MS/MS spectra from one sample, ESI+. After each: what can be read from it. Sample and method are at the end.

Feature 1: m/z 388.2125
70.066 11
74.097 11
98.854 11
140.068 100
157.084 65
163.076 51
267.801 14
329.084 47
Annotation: Best ion formula, uncertain: C22H30NO5+. A better scan would help confirm this. Some main peaks are unassigned, so the spectrum may be mixed. It comes off at 39 s.

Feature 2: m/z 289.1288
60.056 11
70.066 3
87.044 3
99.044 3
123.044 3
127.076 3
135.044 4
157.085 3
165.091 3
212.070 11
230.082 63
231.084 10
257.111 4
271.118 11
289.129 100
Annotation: C14H17N4O3+; most likely C14H16N4O3 as [M+H]+. No structure assigned. A better scan would help confirm this. (p = 0.77). It comes off at 38 s.
Possible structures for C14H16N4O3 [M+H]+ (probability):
Piromidic acid, CCn1cc(C(=O)O)c(=O)c2cnc(N3CCCC3)nc21: 0.25
not listed: 0.75
Peaks:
289.129 precursor
271.118 C14H15N4O2+ loss of H2O
230.082 C13H12NO3+ loss of CH5N3
212.070 C13H10NO2+ loss of CH7N3O
165.091 C10H13O2+
135.044 C8H7O2+
127.076 C7H11O2+
123.044 C7H7O2+
99.044 C5H7O2+
87.044 C4H7O2+
70.066 C4H8N+

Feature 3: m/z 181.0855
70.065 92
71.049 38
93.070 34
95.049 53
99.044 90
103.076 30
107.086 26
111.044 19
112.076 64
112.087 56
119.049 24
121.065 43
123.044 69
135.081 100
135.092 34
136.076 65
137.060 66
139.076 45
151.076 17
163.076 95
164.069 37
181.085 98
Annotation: Mass differences fit H2O to 163.076, C2H2O to 139.076, CH2O2 to 135.081, C2H4O2 to 121.065. Fragments with one fitting formula: 107.086 C8H11+, 93.070 C7H9+, 70.065 C4H8N+. Formula: undetermined. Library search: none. It comes off at 42 s.

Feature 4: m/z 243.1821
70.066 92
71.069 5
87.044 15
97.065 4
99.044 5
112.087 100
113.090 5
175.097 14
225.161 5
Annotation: Fragments with one fitting formula: 70.066 C4H8N+. Formula candidates: C11H23N4O2+, score 0.10. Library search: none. It comes off at 38 s.

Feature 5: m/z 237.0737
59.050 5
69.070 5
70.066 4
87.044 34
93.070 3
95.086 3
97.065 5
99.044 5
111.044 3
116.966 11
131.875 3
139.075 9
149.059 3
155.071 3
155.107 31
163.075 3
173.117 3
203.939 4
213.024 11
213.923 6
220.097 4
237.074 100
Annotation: Fragments with one fitting formula: 155.071 C8H11O3+, 95.086 C7H11+, 93.070 C7H9+, 87.044 C4H7O2+, 70.066 C4H8N+, 69.070 C5H9+, 59.050 C3H7O+. Formula: undetermined. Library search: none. It comes off at 44 s.

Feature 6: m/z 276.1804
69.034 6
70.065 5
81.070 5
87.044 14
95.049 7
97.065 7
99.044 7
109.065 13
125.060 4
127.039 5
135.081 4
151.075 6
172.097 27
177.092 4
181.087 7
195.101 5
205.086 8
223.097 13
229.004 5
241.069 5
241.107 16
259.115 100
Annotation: Best ion formula, uncertain: C13H26NO5+. The call may need more than this one scan. It comes off at 43 s.

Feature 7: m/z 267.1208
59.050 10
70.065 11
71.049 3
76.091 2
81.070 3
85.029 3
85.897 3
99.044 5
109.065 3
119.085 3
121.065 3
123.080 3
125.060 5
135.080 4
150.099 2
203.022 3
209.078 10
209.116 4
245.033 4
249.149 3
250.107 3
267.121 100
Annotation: Mass differences fit C5H8O4 to 135.080. Fragments with one fitting formula: 119.085 C9H11+, 85.029 C4H5O2+, 81.070 C6H9+, 70.065 C4H8N+, 59.050 C3H7O+. Formula: undetermined. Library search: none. It comes off at 45 s.

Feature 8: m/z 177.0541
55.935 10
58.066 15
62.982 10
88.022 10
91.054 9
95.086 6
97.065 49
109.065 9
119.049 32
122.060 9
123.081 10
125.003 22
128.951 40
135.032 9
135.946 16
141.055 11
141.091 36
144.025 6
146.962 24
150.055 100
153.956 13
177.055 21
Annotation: Reads as calcium adduct ion (CaC4H13N2O3+). (p = 0.71). It comes off at 45 s.

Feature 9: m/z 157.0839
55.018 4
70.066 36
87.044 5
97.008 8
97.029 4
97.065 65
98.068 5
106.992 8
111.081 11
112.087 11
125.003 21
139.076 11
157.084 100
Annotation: Fragments with one fitting formula: 87.044 C4H7O2+. Formula: undetermined. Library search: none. It comes off at 40 s.

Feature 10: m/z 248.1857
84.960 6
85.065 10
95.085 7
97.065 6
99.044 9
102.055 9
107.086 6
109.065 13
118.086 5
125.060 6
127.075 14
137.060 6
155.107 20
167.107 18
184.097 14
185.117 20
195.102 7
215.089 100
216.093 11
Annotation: C12H26NO4+; most likely C12H22O4 as [M+NH4]+. No structure assigned. It comes off at 40 s.

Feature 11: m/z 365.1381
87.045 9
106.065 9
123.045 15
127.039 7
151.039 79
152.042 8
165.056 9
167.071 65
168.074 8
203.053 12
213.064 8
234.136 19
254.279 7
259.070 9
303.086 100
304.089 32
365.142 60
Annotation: Fragments with one fitting formula: 123.045 C7H7O2+, 106.065 C7H8N+, 87.045 C4H7O2+. Formula: undetermined. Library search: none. It comes off at 45 s.

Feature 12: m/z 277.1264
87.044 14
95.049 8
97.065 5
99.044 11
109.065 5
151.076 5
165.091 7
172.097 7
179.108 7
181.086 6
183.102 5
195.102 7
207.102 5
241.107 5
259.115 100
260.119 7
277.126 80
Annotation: C10H22NaO7+; most likely C10H22O7 as [M+Na]+. No structure assigned. A better scan would help confirm this. (p = 0.79). It comes off at 41 s.
Peaks:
277.126 precursor
259.115 C10H20NaO6+ loss of H2O
183.102 C10H15O3+ loss of H7NaO4
181.086 C10H13O3+ loss of H9NaO4
151.076 C9H11O2+
109.065 C7H9O+
99.044 C5H7O2+
97.065 C6H9O+
95.049 C6H7O+
87.044 C4H7O2+

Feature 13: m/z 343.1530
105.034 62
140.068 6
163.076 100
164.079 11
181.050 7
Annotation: [M+H]+ of C20H22O5; best candidate, uncertain: Di(propylene glycol) dibenzoate, CC(COCC(C)OC(=O)c1ccccc1)OC(=O)c1ccccc1. Likely class: Benzene and substituted derivatives. (p = 0.61). It comes off at 44 s.
Possible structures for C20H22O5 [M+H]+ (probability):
Di(propylene glycol) dibenzoate, CC(COCC(C)OC(=O)c1ccccc1)OC(=O)c1ccccc1: 0.61
2-(2-benzoyloxypropoxy)propyl benzoate, CC(COC(=O)c1ccccc1)OCC(C)OC(=O)c1ccccc1: 0.11
3-(3-benzoyloxypropoxy)propyl benzoate, O=C(OCCCOCCCOC(=O)c1ccccc1)c1ccccc1: 0.10
2-(1-benzoyloxypropan-2-yloxy)propyl benzoate, CC(COC(=O)c1ccccc1)OC(C)COC(=O)c1ccccc1: 0.09
not listed: 0.09
Peaks:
181.050 C9H9O4+
163.076 C10H11O2+
105.034 C7H5O+

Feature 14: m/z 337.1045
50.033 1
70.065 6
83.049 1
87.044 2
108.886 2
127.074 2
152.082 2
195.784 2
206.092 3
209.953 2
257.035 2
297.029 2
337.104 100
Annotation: Fragments with one fitting formula: 87.044 C4H7O2+, 70.065 C4H8N+. Formula: undetermined. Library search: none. It comes off at 47 s.

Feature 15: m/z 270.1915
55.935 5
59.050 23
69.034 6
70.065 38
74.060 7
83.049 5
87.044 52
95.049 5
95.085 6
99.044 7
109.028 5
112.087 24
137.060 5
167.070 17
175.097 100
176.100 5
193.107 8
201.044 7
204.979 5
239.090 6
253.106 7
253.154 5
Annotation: Best ion formula, uncertain: C11H28NO6+. (p = 0.65). It comes off at 39 s.
Peaks:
193.107 C8H17O5+ loss of C3H11NO
175.097 C8H15O4+ loss of C3H13NO2
137.060 C8H9O2+
109.028 C6H5O2+
99.044 C5H7O2+
95.085 C7H11+
95.049 C6H7O+
87.044 C4H7O2+
83.049 C5H7O+
69.034 C4H5O+
59.050 C3H7O+

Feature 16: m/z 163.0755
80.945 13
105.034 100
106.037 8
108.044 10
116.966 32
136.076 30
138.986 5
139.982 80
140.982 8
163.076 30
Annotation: Ion formula C10H11O2+; adduct and structure open. Possibly formed in the source. Some main peaks are unassigned, so the spectrum may be mixed. It comes off at 44 s.

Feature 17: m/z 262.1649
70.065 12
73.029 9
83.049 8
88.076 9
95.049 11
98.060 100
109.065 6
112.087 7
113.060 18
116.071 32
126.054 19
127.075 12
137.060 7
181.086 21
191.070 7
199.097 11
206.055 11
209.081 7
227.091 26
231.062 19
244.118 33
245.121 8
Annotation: Best ion formula, uncertain: C12H24NO5+. (p = 0.59). It comes off at 46 s.
Possible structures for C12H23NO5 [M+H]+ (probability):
tert-butyl 3-hydroxy-4,4-dimethoxypiperidine-1-carboxylate, COC1(OC)CCN(C(=O)OC(C)(C)C)CC1O: 0.09
CCOC(=O)CC(O)CCNC(=O)OC(C)(C)C: 0.04
not listed: 0.87
Peaks:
199.097 C10H15O4+ loss of C2H9NO
181.086 C10H13O3+ loss of C2H11NO2
137.060 C8H9O2+
127.075 C7H11O2+
126.054 C6H8NO2+
116.071 C5H10NO2+
113.060 C6H9O2+
109.065 C7H9O+
98.060 C5H8NO+
95.049 C6H7O+
88.076 C4H10NO+
83.049 C5H7O+
73.029 C3H5O2+
70.065 C4H8N+

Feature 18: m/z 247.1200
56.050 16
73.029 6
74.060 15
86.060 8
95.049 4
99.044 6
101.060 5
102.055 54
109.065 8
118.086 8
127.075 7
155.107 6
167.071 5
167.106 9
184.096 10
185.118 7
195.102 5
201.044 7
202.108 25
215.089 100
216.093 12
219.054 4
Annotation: Fragments with one fitting formula: 118.086 C5H12NO2+, 102.055 C4H8NO2+, 86.060 C4H8NO+, 74.060 C3H8NO+, 73.029 C3H5O2+, 56.050 C3H6N+. Formula: undetermined. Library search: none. It comes off at 38 s.

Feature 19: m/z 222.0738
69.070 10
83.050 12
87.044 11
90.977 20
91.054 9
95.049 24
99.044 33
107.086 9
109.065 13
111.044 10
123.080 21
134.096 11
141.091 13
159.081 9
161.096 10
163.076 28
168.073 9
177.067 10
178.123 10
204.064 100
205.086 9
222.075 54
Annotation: C9H13NNaO4+; most likely C9H13NO4 as [M+Na]+. No structure assigned. A better scan would help confirm this. (p = 0.73). It comes off at 47 s.
Peaks:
222.075 precursor
204.064 C9H11NNaO3+ loss of H2O
141.091 C8H13O2+ loss of CNNaO2
123.080 C8H11O+ loss of CH2NNaO3
111.044 C6H7O2+
109.065 C7H9O+
107.086 C8H11+
99.044 C5H7O2+
95.049 C6H7O+
91.054 C7H7+
87.044 C4H7O2+
83.050 C5H7O+
69.070 C5H9+

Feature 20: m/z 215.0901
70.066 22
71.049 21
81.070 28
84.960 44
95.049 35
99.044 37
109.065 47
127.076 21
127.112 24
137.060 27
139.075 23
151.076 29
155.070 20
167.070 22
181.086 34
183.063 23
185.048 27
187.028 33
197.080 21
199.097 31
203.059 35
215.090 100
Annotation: Mass differences fit H2O to 197.080, CH4O to 183.063, C2H4O2 to 155.070. Fragments with one fitting formula: 81.070 C6H9+, 70.066 C4H8N+. Formula: undetermined. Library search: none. It comes off at 39 s.

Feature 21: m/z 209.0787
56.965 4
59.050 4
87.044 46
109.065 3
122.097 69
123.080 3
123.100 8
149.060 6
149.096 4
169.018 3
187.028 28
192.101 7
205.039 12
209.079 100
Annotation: Ion formula C9H14NaO4+; adduct and structure open. This ion alone may not settle the call. It comes off at 42 s.

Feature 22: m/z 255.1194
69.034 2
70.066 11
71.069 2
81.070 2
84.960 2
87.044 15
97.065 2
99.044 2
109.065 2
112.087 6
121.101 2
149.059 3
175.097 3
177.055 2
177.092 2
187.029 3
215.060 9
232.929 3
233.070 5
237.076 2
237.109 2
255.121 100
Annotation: Mass differences fit H2O to 237.109. Fragments with one fitting formula: 87.044 C4H7O2+, 81.070 C6H9+. Formula: undetermined. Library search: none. It comes off at 41 s.

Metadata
Organism: Homo sapiens
Instrument: Q Exactive
Time: day 2
Extract: ethanol-water (9:1)
Method: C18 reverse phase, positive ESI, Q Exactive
Material: oral cavity swab
